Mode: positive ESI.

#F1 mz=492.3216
++++ (above 70% of base peak): m/z 363.1722 [C20H28O4P+]
+++ (30-70%): m/z 251.0471 [C12H12O4P+] / 307.1085 [C16H20O4P+] / 419.2356 [C24H36O4P+ (loss of C4H11N)]
++ (10-30%): m/z 57.0705 [C4H9+] / 284.8140 / 364.1751 / 475.2987 [C28H44O4P+ (loss of NH3)]
+ (below 10%): m/z 59.0497 [C3H7O+] / 64.9779 / 73.0288 / 89.0600 / 90.9766 / 117.0904 / 184.8883 / 308.1126 / 408.7175 / 420.2373
Tentatively bis(2,4-ditert-butylphenyl) hydrogen phosphate, CC(C)(C)c1ccc(OP(=O)(O)Oc2ccc(C(C)(C)C)cc2C(C)(C)C)c(C(C)(C)C)c1 (C28H43O4P, [M+NH4]+). Class: Organic phosphoric acids and derivatives. It comes off at 5.5 min.
Structure candidates for C28H43O4P [M+NH4]+, most likely first: 0.64 bis(2,4-ditert-butylphenyl) hydrogen phosphate, CC(C)(C)c1ccc(OP(=O)(O)Oc2ccc(C(C)(C)C)cc2C(C)(C)C)c(C(C)(C)C)c1 | 0.04 bis(2,6-ditert-butylphenyl) hydrogen phosphate, CC(C)(C)c1cccc(C(C)(C)C)c1OP(=O)(O)Oc1c(C(C)(C)C)cccc1C(C)(C)C | 0.03 bis(3,5-ditert-butylphenyl) hydrogen phosphate, CC(C)(C)c1cc(OP(=O)(O)Oc2cc(C(C)(C)C)cc(C(C)(C)C)c2)cc(C(C)(C)C)c1 | 0.29 none of these

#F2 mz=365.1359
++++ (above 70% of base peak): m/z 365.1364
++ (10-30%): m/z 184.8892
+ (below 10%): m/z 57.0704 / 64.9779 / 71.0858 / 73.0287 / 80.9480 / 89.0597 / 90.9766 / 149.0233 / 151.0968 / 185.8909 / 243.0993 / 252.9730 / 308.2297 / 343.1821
Best ion formula, uncertain: C20H22NaO5+. This ion alone may not settle the call. It comes off at 5.4 min.

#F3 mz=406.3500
++++ (above 70% of base peak): m/z 73.0288 [C3H5O2+]
+++ (30-70%): m/z 151.0968 [C6H15O4+]
++ (10-30%): m/z 57.0704 [C4H9+] / 71.0859 [C5H11+] / 85.1015 [C6H13+] / 89.0598 / 179.0912 [C7H15O5+]
+ (below 10%): m/z 64.9778 / 74.0319 / 90.9769 / 95.0860 / 133.0860 / 161.0810 [C7H13O4+] / 183.8986 / 261.1674 / 324.1322 / 361.3365 / 365.1380
C22H48NO5+; most likely C22H44O5 as [M+NH4]+. No structure assigned. This scan alone may not settle the call. It comes off at 5.6 min.
Structure candidates for C22H44O5 [M+NH4]+, most likely first: 0.12 CCCCCCCCCCCCCCCOCCOCCOCCOC=O (in silico) | 0.88 none of these

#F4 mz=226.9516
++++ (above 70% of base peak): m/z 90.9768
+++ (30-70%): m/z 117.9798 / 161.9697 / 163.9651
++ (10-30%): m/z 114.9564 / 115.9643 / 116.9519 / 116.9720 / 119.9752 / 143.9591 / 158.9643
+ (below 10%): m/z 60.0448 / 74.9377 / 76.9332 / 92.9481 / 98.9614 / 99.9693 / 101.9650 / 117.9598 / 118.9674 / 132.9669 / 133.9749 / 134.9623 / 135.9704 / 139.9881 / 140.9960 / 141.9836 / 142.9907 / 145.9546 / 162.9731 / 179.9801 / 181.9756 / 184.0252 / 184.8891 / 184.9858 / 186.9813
Likely inorganic or metal-containing ion. It comes off at 5.5 min.

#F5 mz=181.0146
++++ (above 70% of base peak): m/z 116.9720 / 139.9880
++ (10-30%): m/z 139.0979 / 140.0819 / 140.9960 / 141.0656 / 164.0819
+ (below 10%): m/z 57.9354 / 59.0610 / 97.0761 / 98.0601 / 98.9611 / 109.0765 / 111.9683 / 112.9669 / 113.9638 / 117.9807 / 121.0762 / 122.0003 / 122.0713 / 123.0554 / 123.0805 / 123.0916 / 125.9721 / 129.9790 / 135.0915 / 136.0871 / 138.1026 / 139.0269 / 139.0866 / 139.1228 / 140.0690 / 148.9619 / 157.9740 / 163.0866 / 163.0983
Probably not a sample metabolite as such: nickel adduct ion, NiC6H9N3+. It comes off at 5.4 min.

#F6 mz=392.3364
++++ (above 70% of base peak): m/z 73.0287 [C3H5O2+]
+++ (30-70%): m/z 89.0598 / 149.0235 / 151.0966 [C6H15O4+]
++ (10-30%): m/z 57.0704 [C4H9+] / 71.0859 [C5H11+] / 85.1015 [C6H13+] / 179.0914 [C7H15O5+] / 184.8894
+ (below 10%): m/z 59.0497 / 64.9779 / 74.0321 / 80.9481 / 82.9450 / 87.0441 / 90.9768 / 107.9664 / 116.0528 / 133.0860 / 150.0271 / 152.1006 / 161.0810 [C7H13O4+] / 167.0340 / 172.1156 / 240.2872 / 284.8132 / 346.7876 / 347.3165 [C20H43O4+ (loss of CH3NO)] / 379.3245
C21H46NO5+; most likely C21H42O5 as [M+NH4]+. No structure assigned. It comes off at 5.4 min.
Structure candidates for C21H42O5 [M+NH4]+, most likely first: 0.19 CCCCCCCCCCCCCCOCCOCCOCCOC=O (in silico) | 0.81 none of these

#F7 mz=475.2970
++++ (above 70% of base peak): m/z 148.0758 / 251.0469 [C12H12O4P+] / 307.1089 [C16H20O4P+] / 363.1722 [C20H28O4P+]
+++ (30-70%): m/z 165.1023 / 309.3255 / 431.3616
++ (10-30%): m/z 57.0705 [C4H9+] / 147.0919 / 364.1755 / 419.2339 [C24H36O4P+ (loss of C4H8)]
+ (below 10%): m/z 62.9825 / 89.0601 / 90.9769 / 105.0337 [C7H5O+] / 132.9886 / 184.8891 / 252.0487 / 279.9890 / 308.1127 / 310.3108 / 355.0472 / 420.2376
Composition C28H44O4P+; not identified further. Class: Organic phosphoric acids and derivatives. This scan alone may not settle the call. It comes off at 5.5 min.

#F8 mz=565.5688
++++ (above 70% of base peak): m/z 282.2786 [C18H36NO+] / 310.3094 [C20H40NO+]
+++ (30-70%): m/z 281.2953 [C18H37N2+] / 309.3241
++ (10-30%): m/z 59.0496 [C3H7O+] / 283.2826 / 299.3055 [C18H39N2O+] / 311.3131 / 327.3366 [C20H43N2O+]
+ (below 10%): m/z 52.9528 / 64.9778 / 80.9479 / 184.8879 / 282.3065 / 300.3069 / 305.7911 / 328.3409 / 460.6548 / 565.5663 [C36H73N2O2+ (precursor)]
Likely N-[2-(hexadecanoylamino)ethyl]octadecanamide, CCCCCCCCCCCCCCCCCC(=O)NCCNC(=O)CCCCCCCCCCCCCCC or a close isomer (C36H72N2O2, [M+H]+). Class: Fatty Acyls. It comes off at 5.5 min.
Structure candidates for C36H72N2O2 [M+H]+, most likely first: 0.73 N-[2-(hexadecanoylamino)ethyl]octadecanamide, CCCCCCCCCCCCCCCCCC(=O)NCCNC(=O)CCCCCCCCCCCCCCC | 0.27 none of these

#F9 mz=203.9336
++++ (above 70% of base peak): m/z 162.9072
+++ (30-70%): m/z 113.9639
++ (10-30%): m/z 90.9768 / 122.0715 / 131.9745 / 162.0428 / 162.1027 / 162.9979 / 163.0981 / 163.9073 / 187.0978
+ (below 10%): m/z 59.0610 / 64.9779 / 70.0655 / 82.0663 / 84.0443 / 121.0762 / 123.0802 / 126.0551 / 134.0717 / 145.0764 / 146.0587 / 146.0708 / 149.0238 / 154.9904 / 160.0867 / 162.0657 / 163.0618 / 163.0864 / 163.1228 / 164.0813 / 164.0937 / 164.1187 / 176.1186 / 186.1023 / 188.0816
Likely inorganic or metal-containing ion. This scan alone may not settle the call. It comes off at 5.4 min.

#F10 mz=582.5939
++++ (above 70% of base peak): m/z 282.2784 [C18H36NO+]
+++ (30-70%): m/z 281.2949 [C18H37N2+]
++ (10-30%): m/z 283.2822 / 299.3053 [C18H39N2O+] / 537.5361 [C34H69N2O2+ (loss of C2H7N)]
+ (below 10%): m/z 57.0705 / 71.0859 / 73.0287 / 89.0598 / 133.0861 / 254.2486 / 300.3087 / 310.3086 / 538.5388
Best ion formula, uncertain: C36H76N3O2+. It comes off at 5.5 min.
Structure candidates for C36H72N2O2 [M+NH4]+, most likely first: 0.16 N-[2-(hexadecanoylamino)ethyl]octadecanamide, CCCCCCCCCCCCCCCCCC(=O)NCCNC(=O)CCCCCCCCCCCCCCC | 0.84 none of these

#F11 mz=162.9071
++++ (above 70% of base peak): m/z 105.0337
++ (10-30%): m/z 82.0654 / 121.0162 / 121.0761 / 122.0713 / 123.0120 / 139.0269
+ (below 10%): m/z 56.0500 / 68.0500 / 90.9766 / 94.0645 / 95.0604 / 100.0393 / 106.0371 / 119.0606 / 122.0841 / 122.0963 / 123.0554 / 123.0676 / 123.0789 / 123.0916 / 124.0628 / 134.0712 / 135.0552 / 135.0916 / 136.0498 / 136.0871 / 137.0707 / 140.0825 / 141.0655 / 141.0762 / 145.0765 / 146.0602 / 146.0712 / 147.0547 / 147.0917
Unassigned. It comes off at 5.6 min.

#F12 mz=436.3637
++++ (above 70% of base peak): m/z 73.0287 [C3H5O2+] / 89.0598 / 195.1228 [C8H19O5+]
+++ (30-70%): m/z 133.0859
++ (10-30%): m/z 57.0704 [C4H9+] / 71.0859 [C5H11+] / 85.1013 [C6H13+] / 177.1124 / 223.1183 [C9H19O6+] / 391.3418 [C22H47O5+ (loss of CH3NO)]
+ (below 10%): m/z 64.0902 / 64.9779 / 68.9712 / 74.0322 / 80.9480 / 87.9772 / 90.0632 / 90.9766 / 95.0854 / 97.1017 / 107.0703 [C4H11O3+] / 107.9668 / 111.1170 / 127.1475 / 134.0889 / 151.0968 [C6H15O4+] / 162.9985 / 182.1182 / 183.8269 / 184.8891 / 196.1271 / 199.1452 / 205.1068 / 233.0265 / 392.3477 / 417.8706
C23H50NO6+; most likely C23H46O6 as [M+NH4]+. No structure assigned. Class: Carboxylic acids and derivatives. It comes off at 5.4 min.
Structure candidates for C23H46O6 [M+NH4]+, most likely first: 0.21 CCCCCCCCCCCCCCOCCOCCOCCOCCOC=O (in silico) | 0.79 none of these

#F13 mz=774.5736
++++ (above 70% of base peak): m/z 270.2425 [C16H32NO2+]
+++ (30-70%): m/z 118.1226 [C6H16NO+]
++ (10-30%): m/z 83.0857 [C6H11+] / 100.1121 [C6H14N+] / 153.1274 [C10H17O+] / 252.2322 [C16H30NO+] / 271.2462 / 288.2531 [C16H34NO3+]
+ (below 10%): m/z 55.0548 / 57.0706 / 59.0498 / 65.8816 / 69.0704 [C5H9+] / 71.0860 / 73.0287 / 93.0702 / 99.1270 / 119.1266 / 130.1024 / 133.0857 / 135.1169 / 144.1024 [C7H14NO2+] / 171.1383 / 259.8350 / 413.4552 / 440.3738 [C26H50NO4+] / 458.3846 [C26H52NO5+] / 504.3154 / 601.2222 / 619.0296 / 628.5155
Tentatively Rhizoleucinoside, CCCCCCCC(CC(=O)NC(CO)CC(C)C)OC(=O)CC(CCCCCCC)OC(=O)CC(CCCCCCC)OC1OC(C)C(O)C(O)C1O or a related isomer (C42H79NO11, [M+H]+). Class: Fatty Acyls. It comes off at 5.4 min.
Structure candidates for C42H79NO11 [M+H]+, most likely first: 0.52 Rhizoleucinoside, CCCCCCCC(CC(=O)NC(CO)CC(C)C)OC(=O)CC(CCCCCCC)OC(=O)CC(CCCCCCC)OC1OC(C)C(O)C(O)C1O | 0.48 none of these

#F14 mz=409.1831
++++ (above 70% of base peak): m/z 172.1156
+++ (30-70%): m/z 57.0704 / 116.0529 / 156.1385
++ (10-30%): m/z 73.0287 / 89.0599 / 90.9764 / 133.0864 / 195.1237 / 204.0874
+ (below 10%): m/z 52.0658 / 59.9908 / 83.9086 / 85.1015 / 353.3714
Best ion formula, uncertain: C16H34KO9+. This ion alone may not settle the call. Much of the strong signal is not assigned to this ion. It comes off at 5.5 min.

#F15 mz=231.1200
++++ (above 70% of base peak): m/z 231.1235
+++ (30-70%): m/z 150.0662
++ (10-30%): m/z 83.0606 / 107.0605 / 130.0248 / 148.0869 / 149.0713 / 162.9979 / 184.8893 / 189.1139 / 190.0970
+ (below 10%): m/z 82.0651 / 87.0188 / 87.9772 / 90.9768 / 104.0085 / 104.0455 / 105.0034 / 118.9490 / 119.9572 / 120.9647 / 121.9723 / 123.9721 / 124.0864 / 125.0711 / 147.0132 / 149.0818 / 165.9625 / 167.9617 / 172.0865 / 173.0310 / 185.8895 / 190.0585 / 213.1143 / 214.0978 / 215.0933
Small ions: 124.0864 C6H10N3+, 107.0605 C6H7N2+, 83.0606 C4H7N2+, 82.0651 C5H8N+. It comes off at 5.4 min.

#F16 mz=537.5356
++++ (above 70% of base peak): m/z 282.2783 [C18H36NO+]
+++ (30-70%): m/z 281.2949 [C18H37N2+]
++ (10-30%): m/z 283.2822 / 299.3052 [C18H39N2O+]
+ (below 10%): m/z 254.2476 / 300.3083 / 310.3097 / 537.5357 [C34H69N2O2+ (precursor)]
Tentatively N-[2-(hexadecanoylamino)ethyl]hexadecanamide, CCCCCCCCCCCCCCCC(=O)NCCNC(=O)CCCCCCCCCCCCCCC or a related isomer (C34H68N2O2, [M+H]+). Class: Fatty Acyls. It comes off at 5.6 min.
Structure candidates for C34H68N2O2 [M+H]+, most likely first: 0.68 N-[2-(hexadecanoylamino)ethyl]hexadecanamide, CCCCCCCCCCCCCCCC(=O)NCCNC(=O)CCCCCCCCCCCCCCC | 0.32 none of these

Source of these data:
Instrument: Q Exactive
Run type: blank
Method: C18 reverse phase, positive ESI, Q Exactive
